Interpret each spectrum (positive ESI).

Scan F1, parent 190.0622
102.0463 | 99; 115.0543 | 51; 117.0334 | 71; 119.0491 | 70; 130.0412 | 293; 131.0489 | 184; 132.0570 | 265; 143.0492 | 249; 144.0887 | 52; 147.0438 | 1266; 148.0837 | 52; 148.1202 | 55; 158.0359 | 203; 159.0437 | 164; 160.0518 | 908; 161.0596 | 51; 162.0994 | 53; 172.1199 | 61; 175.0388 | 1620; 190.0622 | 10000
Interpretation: Reads as calcium adduct ion (CaC5H14N2O3+). (p = 0.70). It comes off at 3.3 min.

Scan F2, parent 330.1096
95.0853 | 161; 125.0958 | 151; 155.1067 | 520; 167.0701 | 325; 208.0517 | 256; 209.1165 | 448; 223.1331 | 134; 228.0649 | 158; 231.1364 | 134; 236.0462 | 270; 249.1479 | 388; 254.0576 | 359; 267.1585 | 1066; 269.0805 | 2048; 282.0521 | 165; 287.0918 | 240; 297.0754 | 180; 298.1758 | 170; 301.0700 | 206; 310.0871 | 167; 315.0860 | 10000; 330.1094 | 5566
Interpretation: Reads as metal adduct ion. (p = 0.59). It comes off at 3.3 min.

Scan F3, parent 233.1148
59.0495 | 1908 <C3H7O+ (C9H11NaO2 lost)>; 81.0699 | 412 <C6H9+ (C6H9NaO3 lost)>; 93.0697 | 424 <C7H9+ (C5H9NaO3 lost)>; 105.0697 | 698 <C8H9+ (C4H9NaO3 lost)>; 107.0854 | 384 <C8H11+ (C4H7NaO3 lost)>; 119.0853 | 641 <C9H11+ (C3H7NaO3 lost)>; 123.0805 | 396 <C8H11O+ (C4H7NaO2 lost)>; 131.0854 | 599 <C10H11+ (C2H7NaO3 lost)>; 133.1009 | 539 <C10H13+ (C2H5NaO3 lost)>; 135.0801 | 373 <C9H11O+ (C3H7NaO2 lost)>; 145.1010 | 746 <C11H13+ (CH5NaO3 lost)>; 147.1167 | 483 <C11H15+ (CH3NaO3 lost)>; 149.0965 | 347 <C10H13O+ (C2H5NaO2 lost)>; 157.1010 | 378 <C12H13+ (H5NaO3 lost)>; 159.1168 | 330 <C12H15+ (H3NaO3 lost)>; 173.0958 | 580 <C12H13O+ (H5NaO2 lost)>; 173.1322 | 997; 175.1116 | 1075 <C12H15O+ (H3NaO2 lost)>; 187.1480 | 478; 215.1075 | 344; 215.1427 | 858; 233.1149 | 10000 <C12H18NaO3+ (precursor)>
Interpretation: Ion C12H18NaO3+, likely [M+Na]+ of C12H18O3; structure open. (p = 0.79). It comes off at 3.4 min.

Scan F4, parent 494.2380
60.0559 | 188; 67.0543 | 181; 81.0701 | 279; 85.0285 | 833 <C4H5O2+>; 97.0281 | 211; 99.0803 | 2010 <C6H11O+>; 118.0859 | 560; 127.0385 | 282; 197.0593 | 645 <C13H9O2+>; 199.0751 | 673 <C13H11O2+>; 209.0958 | 181; 211.0754 | 1509 <C14H11O2+>; 213.0903 | 530 <C14H13O2+>; 223.0751 | 2089 <C15H11O2+>; 225.0908 | 454 <C15H13O2+>; 233.0959 | 214; 237.0910 | 2610 <C16H13O2+>; 251.1059 | 1437 <C17H15O2+>; 261.1263 | 1163 <C19H17O+>; 279.1376 | 8735; 297.1483 | 10000 <C19H21O3+ (C6H15NO6 lost)>; 435.0495 | 215
Interpretation: Tentatively OCC1OC(OC2CCc3ccc(O)c(c3)-c3cc(ccc3O)CCC(O)C2)C(O)C(O)C1O or a related isomer (C25H32O9, [M+NH4]+). (p = 0.51). It comes off at 3.5 min.
Candidates for C25H32O9 [M+NH4]+, with the chance of each: OCC1OC(OC2CCc3ccc(O)c(c3)-c3cc(ccc3O)CCC(O)C2)C(O)C(O)C1O: 0.26 | other: 0.74

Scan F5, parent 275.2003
71.0494 | 1564 <C4H7O+>; 81.0699 | 1233 <C6H9+ (C12H18O2 lost)>; 93.0699 | 1395 <C7H9+ (C11H18O2 lost)>; 95.0855 | 1425 <C7H11+ (C11H16O2 lost)>; 99.0439 | 1905 <C5H7O2+ (C13H20 lost)>; 105.0699 | 1247 <C8H9+ (C10H18O2 lost)>; 107.0854 | 1549 <C8H11+ (C10H16O2 lost)>; 119.0854 | 2319 <C9H11+ (C9H16O2 lost)>; 123.0804 | 1333 <C8H11O+ (C10H16O lost)>; 133.0759 | 10000; 133.1011 | 1541 <C10H13+ (C8H14O2 lost)>; 135.0802 | 1761; 145.1011 | 1812 <C11H13+ (C7H14O2 lost)>; 147.1166 | 3356 <C11H15+ (C7H12O2 lost)>; 149.0963 | 1232 <C10H13O+ (C8H14O lost)>; 159.1164 | 1430 <C12H15+ (C6H12O2 lost)>; 171.1165 | 3347 <C13H15+ (C5H12O2 lost)>; 189.1274 | 3695 <C13H17O+ (C5H10O lost)>; 199.1479 | 1370 <C15H19+ (C3H8O2 lost)>; 217.1580 | 1617 <C15H21O+ (C3H6O lost)>; 257.1896 | 2124 <C18H25O+ (H2O lost)>; 275.2013 | 5246 <C18H27O2+ (precursor)>
Interpretation: Ion formula C18H27O2+; adduct and structure open. (p = 1.00). It comes off at 3.5 min.

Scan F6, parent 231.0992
81.0699 | 152 <C6H9+ (C6H7NaO3 lost)>; 83.0855 | 355 <C6H11+ (C6H5NaO3 lost)>; 105.0700 | 246 <C8H9+ (C4H7NaO3 lost)>; 107.0491 | 148 <C7H7O+ (C5H9NaO2 lost)>; 107.0853 | 138 <C8H11+ (C4H5NaO3 lost)>; 119.0856 | 146 <C9H11+ (C3H5NaO3 lost)>; 131.0852 | 214 <C10H11+ (C2H5NaO3 lost)>; 143.0853 | 349 <C11H11+ (CH5NaO3 lost)>; 145.1010 | 706 <C11H13+ (CH3NaO3 lost)>; 157.1008 | 324 <C12H13+ (H3NaO3 lost)>; 161.0956 | 197 <C11H13O+ (CH3NaO2 lost)>; 169.1010 | 155; 171.1166 | 1340; 173.0959 | 806 <C12H13O+ (H3NaO2 lost)>; 173.1322 | 273; 175.0961 | 188; 185.1322 | 402; 189.0910 | 197 <C12H13O2+ (H3NaO lost)>; 189.1268 | 343; 213.1278 | 418; 213.1633 | 164; 231.0991 | 10000 <C12H16NaO3+ (precursor)>
Interpretation: Ion formula C12H16NaO3+; adduct and structure open. Another ion of the same compound would help confirm this. (p = 0.97). It comes off at 3.5 min.

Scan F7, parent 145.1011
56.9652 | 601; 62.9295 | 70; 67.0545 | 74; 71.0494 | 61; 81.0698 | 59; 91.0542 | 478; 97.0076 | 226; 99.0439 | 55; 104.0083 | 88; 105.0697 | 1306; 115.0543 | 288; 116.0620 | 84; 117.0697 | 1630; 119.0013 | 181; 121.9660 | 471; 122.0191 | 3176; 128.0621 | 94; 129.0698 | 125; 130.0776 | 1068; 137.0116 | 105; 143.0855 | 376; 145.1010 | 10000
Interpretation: Ion formula C11H13+; adduct and structure open. May be an in-source fragment. It comes off at 3.6 min.

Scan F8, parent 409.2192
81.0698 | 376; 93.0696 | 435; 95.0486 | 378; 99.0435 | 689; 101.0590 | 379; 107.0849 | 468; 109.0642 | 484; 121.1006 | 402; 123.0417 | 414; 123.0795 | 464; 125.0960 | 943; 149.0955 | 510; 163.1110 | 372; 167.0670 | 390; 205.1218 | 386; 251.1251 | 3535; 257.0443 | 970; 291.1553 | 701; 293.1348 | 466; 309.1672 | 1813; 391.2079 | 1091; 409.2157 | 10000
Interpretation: Precursor loses H2O to 391.2079. Ranked ion formulas (unconfirmed): C20H34NaO7+ 0.59. The first would be C20H34O7 as [M+Na]+. Under C20H34NaO7+: peaks explained: 391.2079 C20H32NaO6+, 309.1672 C15H26NaO5+, 293.1348 C14H22NaO5+, 251.1251 C12H20NaO4+, 205.1218 C13H17O2+, 167.0670 C7H12NaO3+, 163.1110 C11H15O+, 149.0955 C10H13O+, 125.0960 C8H13O+, 123.0795 C8H11O+, 123.0417 C5H8NaO2+, 121.1006 C9H13+, 109.0642 C7H9O+, 107.0849 C8H11+, 101.0590 C5H9O2+, 99.0435 C5H7O2+, 95.0486 C6H7O+, 93.0696 C7H9+, 81.0698 C6H9+. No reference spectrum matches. It comes off at 3.6 min.

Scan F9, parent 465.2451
71.0491 | 228 <C4H7O+>; 83.0488 | 192 <C5H7O+>; 89.1107 | 196; 99.0437 | 281 <C5H7O2+>; 109.0645 | 255 <C7H9O+>; 118.0859 | 355; 121.0642 | 240 <C8H9O+>; 123.0422 | 201 <C5H8NaO2+>; 123.0799 | 195 <C8H11O+>; 125.0956 | 285 <C8H13O+>; 151.0729 | 1078 <C7H12NaO2+>; 163.1122 | 183 <C11H15O+>; 165.0893 | 187 <C8H14NaO2+>; 186.9539 | 212; 195.0988 | 452 <C9H16NaO3+>; 207.0979 | 254; 237.1087 | 234 <C11H18NaO4+>; 249.1083 | 212; 251.1251 | 1643 <C12H20NaO4+>; 281.1346 | 325; 407.2029 | 495 <C20H32NaO7+ (C3H6O lost)>; 465.2435 | 10000 <C23H38NaO8+ (precursor)>
Interpretation: Ion C23H38NaO8+, likely [M+Na]+ of C23H38O8; structure open. A better scan would help confirm this. (p = 0.89). It comes off at 3.7 min.

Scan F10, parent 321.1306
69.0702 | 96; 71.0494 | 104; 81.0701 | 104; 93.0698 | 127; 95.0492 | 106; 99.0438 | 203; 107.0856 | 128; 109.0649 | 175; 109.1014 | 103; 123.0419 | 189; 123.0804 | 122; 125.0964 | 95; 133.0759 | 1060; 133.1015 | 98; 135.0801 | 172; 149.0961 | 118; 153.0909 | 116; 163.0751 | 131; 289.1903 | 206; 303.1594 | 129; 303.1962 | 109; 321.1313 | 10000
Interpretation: Tentative composition C15H22NaO6+. A better scan would help confirm this. It comes off at 3.8 min.

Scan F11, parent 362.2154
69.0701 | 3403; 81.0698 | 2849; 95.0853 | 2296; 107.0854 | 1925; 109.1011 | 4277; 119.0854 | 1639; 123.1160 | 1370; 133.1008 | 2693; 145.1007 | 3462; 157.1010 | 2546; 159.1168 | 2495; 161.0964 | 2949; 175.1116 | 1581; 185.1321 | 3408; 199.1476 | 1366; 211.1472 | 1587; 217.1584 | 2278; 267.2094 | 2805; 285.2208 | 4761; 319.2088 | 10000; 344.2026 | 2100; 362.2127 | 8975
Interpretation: Precursor loses HNCO to 319.2088. Ranked ion formulas (unconfirmed): C21H32NO2S+ 0.57. The first would be C21H31NO2S as [M+H]+. Under C21H32NO2S+: fragment formulas: 319.2088 C20H31OS+, 285.2208 C20H29O+, 267.2094 C20H27+, 217.1584 C15H21O+, 211.1472 C16H19+, 199.1476 C15H19+, 185.1321 C14H17+, 175.1116 C12H15O+, 161.0964 C11H13O+, 159.1168 C12H15+, 157.1010 C12H13+, 145.1007 C11H13+, 133.1008 C10H13+, 123.1160 C9H15+, 119.0854 C9H11+, 109.1011 C8H13+, 107.0854 C8H11+, 95.0853 C7H11+, 81.0698 C6H9+, 69.0701 C5H9+. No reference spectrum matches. It comes off at 3.8 min.

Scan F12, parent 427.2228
81.0698 | 778 <C6H9+>; 83.0490 | 764 <C5H7O+>; 95.0852 | 681 <C7H11+>; 107.0854 | 979 <C8H11+>; 109.1011 | 698 <C8H13+>; 123.0799 | 851 <C8H11O+>; 235.1490 | 1039; 242.0800 | 587 <C14H12NO3+ (C10H19NO2 lost)>; 267.1733 | 763 <C19H23O+ (C5H8N2O4 lost)>; 278.1532 | 975 <C19H20NO+ (C5H11NO4 lost)>; 283.1699 | 531 <C19H23O2+ (C5H8N2O3 lost)>; 293.1767 | 1670 <C20H23NO+•>; 294.1833 | 565; 301.1178 | 2698 <C16H17N2O4+ (C8H14O lost)>; 324.1949 | 527 <C21H26NO2+ (C3H5NO3 lost)>; 364.1915 | 902; 381.2165 | 742 <C23H29N2O3+ (CH2O2 lost)>; 383.2322 | 2012 <C23H31N2O3+ (CO2 lost)>; 392.1837 | 1265; 409.2115 | 1544 <C24H29N2O4+ (H2O lost)>; 410.1939 | 1217; 427.2217 | 10000 <C24H31N2O5+ (precursor)>
Interpretation: Tentative composition C24H31N2O5+. (p = 0.84). It comes off at 3.8 min.

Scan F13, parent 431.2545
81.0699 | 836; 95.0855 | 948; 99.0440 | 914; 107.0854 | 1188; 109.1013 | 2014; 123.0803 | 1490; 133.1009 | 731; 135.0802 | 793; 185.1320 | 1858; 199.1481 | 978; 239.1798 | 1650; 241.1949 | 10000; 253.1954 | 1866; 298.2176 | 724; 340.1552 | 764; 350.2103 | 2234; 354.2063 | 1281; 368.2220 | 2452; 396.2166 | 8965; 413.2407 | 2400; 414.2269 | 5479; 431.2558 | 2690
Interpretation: Precursor loses NH3 to 414.2269, H2O + NH3 to 396.2166. Ranked ion formulas (unconfirmed): C24H35N2O5+ 0.84. Under C24H35N2O5+: main product ions: 414.2269 C24H32NO5+, 396.2166 C24H30NO4+, 368.2220 C23H30NO3+, 354.2063 C22H28NO3+, 350.2103 C23H28NO2+, 253.1954 C19H25+, 241.1949 C18H25+, 239.1798 C18H23+, 199.1481 C15H19+, 185.1320 C14H17+, 135.0802 C9H11O+, 133.1009 C10H13+, 123.0803 C8H11O+, 109.1013 C8H13+, 107.0854 C8H11+, 99.0440 C5H7O2+, 95.0855 C7H11+, 81.0699 C6H9+. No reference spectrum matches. It comes off at 3.8 min.

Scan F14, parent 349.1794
71.0493 | 949 <C4H7O+>; 93.0699 | 606 <C7H9+>; 99.0440 | 2597 <C5H7O2+>; 107.0490 | 10000 <C7H7O+>; 107.0854 | 670 <C8H11+>; 109.0647 | 2026 <C7H9O+>; 119.0856 | 801 <C9H11+>; 121.0645 | 752 <C8H9O+>; 123.0802 | 692 <C8H11O+>; 133.0647 | 1940 <C9H9O+>; 135.0801 | 842 <C9H11O+>; 145.0646 | 1601 <C10H9O+>; 147.0803 | 1976 <C10H11O+>; 149.0961 | 588 <C10H13O+>; 165.0909 | 701 <C10H13O2+ (C13H12O lost)>; 171.0801 | 567 <C12H11O+ (C11H14O2 lost)>; 173.0596 | 9853 <C11H9O2+ (C12H16O lost)>; 185.0960 | 582 <C13H13O+ (C10H12O2 lost)>; 187.1114 | 1310 <C13H15O+ (C10H10O2 lost)>; 189.1271 | 1194 <C13H17O+ (C10H8O2 lost)>; 207.0990 | 2227; 331.1949 | 825
Interpretation: Tentative composition C23H25O3+. (p = 0.58). It comes off at 3.9 min.

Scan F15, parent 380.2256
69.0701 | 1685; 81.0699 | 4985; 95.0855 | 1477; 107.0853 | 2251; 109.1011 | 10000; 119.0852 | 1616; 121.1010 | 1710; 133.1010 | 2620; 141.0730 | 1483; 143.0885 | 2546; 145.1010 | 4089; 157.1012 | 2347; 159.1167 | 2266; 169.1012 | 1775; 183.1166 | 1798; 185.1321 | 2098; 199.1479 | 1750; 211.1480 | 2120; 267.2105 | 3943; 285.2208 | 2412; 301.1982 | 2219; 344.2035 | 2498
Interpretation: Precursor loses 2 H2O to 344.2035. Ranked ion formulas (unconfirmed): C21H34NO3S+ 0.90. The first would be C21H33NO3S as [M+H]+. Under C21H34NO3S+: assigned ions: 344.2035 C21H30NOS+, 301.1982 C20H29S+, 285.2208 C20H29O+, 267.2105 C20H27+, 211.1480 C16H19+, 199.1479 C15H19+, 185.1321 C14H17+, 183.1166 C14H15+, 169.1012 C13H13+, 159.1167 C12H15+, 157.1012 C12H13+, 145.1010 C11H13+, 143.0885 C8H15S+, 141.0730 C8H13S+, 133.1010 C10H13+, 121.1010 C9H13+, 119.0852 C9H11+, 109.1011 C8H13+, 107.0853 C8H11+, 95.0855 C7H11+, 81.0699 C6H9+, 69.0701 C5H9+. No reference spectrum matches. It comes off at 4.0 min.

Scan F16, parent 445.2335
69.0701 | 578 <C5H9+>; 95.0853 | 575 <C7H11+>; 144.0805 | 696 <C10H10N+>; 145.0646 | 2644 <C10H9O+>; 156.0805 | 495 <C11H10N+>; 171.0804 | 729 <C12H11O+>; 172.1117 | 1450 <C12H14N+>; 189.0907 | 757 <C12H13O2+>; 215.1185 | 1074 <C13H15N2O+>; 216.1011 | 491 <C13H14NO2+>; 231.1496 | 953 <C14H19N2O+>; 242.0813 | 762 <C14H12NO3+>; 258.1120 | 1068 <C15H16NO3+ (C9H17NO3 lost)>; 259.1074 | 1771 <C14H15N2O3+ (C10H18O3 lost)>; 259.1435 | 892 <C15H19N2O2+ (C9H14O4 lost)>; 275.1388 | 3008 <C15H19N2O3+ (C9H14O3 lost)>; 285.1231 | 588 <C16H17N2O3+ (C8H16O3 lost)>; 285.1844 | 578 <C19H25O2+ (C5H8N2O4 lost)>; 303.1335 | 10000 <C16H19N2O4+ (C8H14O2 lost)>; 401.2431 | 3521 <C23H33N2O4+ (CO2 lost)>; 427.2217 | 649 <C24H31N2O5+ (H2O lost)>; 445.2322 | 7183 <C24H33N2O6+ (precursor)>
Interpretation: Tentative composition C24H33N2O6+. (p = 0.63). It comes off at 4.0 min.

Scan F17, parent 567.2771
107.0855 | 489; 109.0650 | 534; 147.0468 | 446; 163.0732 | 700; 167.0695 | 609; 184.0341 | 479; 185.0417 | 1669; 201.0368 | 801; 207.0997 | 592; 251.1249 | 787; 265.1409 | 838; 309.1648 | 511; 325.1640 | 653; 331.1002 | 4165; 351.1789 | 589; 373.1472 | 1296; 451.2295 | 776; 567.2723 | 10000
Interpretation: Low-mass fragments fit 109.0650 C7H9O+, 107.0855 C8H11+. No confident formula. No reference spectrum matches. It comes off at 4.0 min.

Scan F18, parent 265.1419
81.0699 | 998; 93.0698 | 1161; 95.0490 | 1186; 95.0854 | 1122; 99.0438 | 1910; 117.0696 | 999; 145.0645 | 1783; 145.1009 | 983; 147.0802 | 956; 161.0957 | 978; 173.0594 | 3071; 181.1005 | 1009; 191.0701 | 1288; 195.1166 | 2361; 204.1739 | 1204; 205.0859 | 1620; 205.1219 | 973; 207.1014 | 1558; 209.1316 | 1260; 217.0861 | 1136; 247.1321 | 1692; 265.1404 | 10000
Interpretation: Precursor loses H2O to 247.1321, C2H4O2 to 205.1219. Low-mass fragments fit 145.1009 C11H13+, 117.0696 C9H9+, 99.0438 C5H7O2+, 95.0854 C7H11+, 95.0490 C6H7O+, 93.0698 C7H9+, 81.0699 C6H9+. No confident formula. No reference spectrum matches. It comes off at 4.0 min.

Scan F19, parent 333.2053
81.0700 | 895 <C6H9+>; 93.0699 | 952 <C7H9+>; 95.0854 | 1256 <C7H11+>; 97.0646 | 812 <C6H9O+>; 99.0439 | 1315 <C5H7O2+>; 107.0855 | 1523 <C8H11+>; 109.0648 | 1400 <C7H9O+>; 111.0804 | 836 <C7H11O+>; 119.0853 | 1037 <C9H11+>; 121.0646 | 986 <C8H9O+>; 123.0802 | 1229 <C8H11O+>; 135.0805 | 1267 <C9H11O+ (C11H18O3 lost)>; 145.1010 | 1124 <C11H13+ (C9H16O4 lost)>; 149.0959 | 916 <C10H13O+ (C10H16O3 lost)>; 161.0960 | 813 <C11H13O+ (C9H16O3 lost)>; 163.1116 | 1221 <C11H15O+ (C9H14O3 lost)>; 165.0907 | 988 <C10H13O2+ (C10H16O2 lost)>; 173.0952 | 857 <C12H13O+ (C8H16O3 lost)>; 189.1275 | 1195 <C13H17O+ (C7H12O3 lost)>; 275.1621 | 1729; 315.1951 | 1478 <C20H27O3+ (H2O lost)>; 333.2041 | 10000 <C20H29O4+ (precursor)>
Interpretation: Ion formula C20H29O4+; adduct and structure open. (p = 1.00). It comes off at 4.0 min.

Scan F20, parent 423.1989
71.0493 | 600 <C4H7O+>; 80.0234 | 1401; 83.0491 | 747 <C5H7O+>; 93.0697 | 383; 95.0493 | 472 <C6H7O+>; 99.0438 | 502 <C5H7O2+>; 101.0596 | 768 <C5H9O2+>; 107.0853 | 535 <C8H11+>; 109.0646 | 592 <C7H9O+>; 111.0804 | 398; 123.0415 | 10000 <C5H8NaO2+>; 123.0801 | 435 <C8H11O+>; 125.0959 | 663 <C8H13O+>; 137.0960 | 414 <C9H13O+>; 149.0960 | 380; 151.0367 | 396; 153.0910 | 407 <C9H13O2+>; 163.1107 | 385; 167.0675 | 1127 <C7H12NaO3+>; 223.0941 | 523 <C10H16NaO4+>; 267.1197 | 406 <C12H20NaO5+ (C8H12O3 lost)>; 423.1947 | 2466 <C20H32NaO8+ (precursor)>
Interpretation: Tentative composition C20H32NaO8+. Another ion of the same compound would help confirm this. (p = 0.74). It comes off at 4.1 min.

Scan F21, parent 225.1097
81.0700 | 873 <C6H9+ (C4H9NaO4 lost)>; 85.0648 | 854 <C5H9O+ (C5H9NaO3 lost)>; 93.0699 | 611 <C7H9+ (C3H9NaO4 lost)>; 95.0490 | 958 <C6H7O+ (C4H11NaO3 lost)>; 95.0853 | 812 <C7H11+ (C3H7NaO4 lost)>; 99.0442 | 1040 <C5H7O2+ (C5H11NaO2 lost)>; 99.0805 | 697 <C6H11O+ (C4H7NaO3 lost)>; 107.0855 | 739 <C8H11+ (C2H7NaO4 lost)>; 109.0647 | 792 <C7H9O+ (C3H9NaO3 lost)>; 109.1013 | 695 <C8H13+ (C2H5NaO4 lost)>; 119.0856 | 725 <C9H11+ (CH7NaO4 lost)>; 121.1008 | 668 <C9H13+ (CH5NaO4 lost)>; 123.0803 | 1159 <C8H11O+ (C2H7NaO3 lost)>; 139.1115 | 1406 <C9H15O+ (CH3NaO3 lost)>; 147.1166 | 606; 149.0962 | 1008 <C10H13O+ (H5NaO3 lost)>; 155.1064 | 571 <C9H15O2+ (CH3NaO2 lost)>; 165.1267 | 751; 169.1004 | 767; 183.1164 | 608; 207.1380 | 1824; 225.1097 | 10000 <C10H18NaO4+ (precursor)>
Interpretation: Ion C10H18NaO4+, likely [M+Na]+ of C10H18O4; structure open. A better scan would help confirm this. (p = 0.75). It comes off at 4.1 min.

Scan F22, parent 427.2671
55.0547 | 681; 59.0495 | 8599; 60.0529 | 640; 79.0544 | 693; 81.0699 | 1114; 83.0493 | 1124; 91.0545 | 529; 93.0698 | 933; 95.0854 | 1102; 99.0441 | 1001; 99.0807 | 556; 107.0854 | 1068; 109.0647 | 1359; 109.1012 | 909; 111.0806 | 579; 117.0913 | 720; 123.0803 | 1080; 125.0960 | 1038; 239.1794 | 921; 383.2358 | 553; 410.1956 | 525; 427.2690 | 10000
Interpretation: Low-mass fragments fit 125.0960 C8H13O+, 123.0803 C8H11O+, 117.0913 C6H13O2+, 111.0806 C7H11O+, 109.1012 C8H13+, 109.0647 C7H9O+, 107.0854 C8H11+, 99.0807 C6H11O+, 99.0441 C5H7O2+, 95.0854 C7H11+, 93.0698 C7H9+, 91.0545 C7H7+, 83.0493 C5H7O+, 81.0699 C6H9+, 79.0544 C6H7+, 59.0495 C3H7O+. No confident formula. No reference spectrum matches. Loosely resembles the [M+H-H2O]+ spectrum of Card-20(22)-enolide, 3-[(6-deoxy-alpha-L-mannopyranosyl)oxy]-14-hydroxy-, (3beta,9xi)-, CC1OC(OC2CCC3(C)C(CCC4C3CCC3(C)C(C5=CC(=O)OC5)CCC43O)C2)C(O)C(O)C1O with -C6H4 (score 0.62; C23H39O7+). It comes off at 4.2 min.

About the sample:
Source given for the study: environmental samples
Instrument: Q Exactive
Preparation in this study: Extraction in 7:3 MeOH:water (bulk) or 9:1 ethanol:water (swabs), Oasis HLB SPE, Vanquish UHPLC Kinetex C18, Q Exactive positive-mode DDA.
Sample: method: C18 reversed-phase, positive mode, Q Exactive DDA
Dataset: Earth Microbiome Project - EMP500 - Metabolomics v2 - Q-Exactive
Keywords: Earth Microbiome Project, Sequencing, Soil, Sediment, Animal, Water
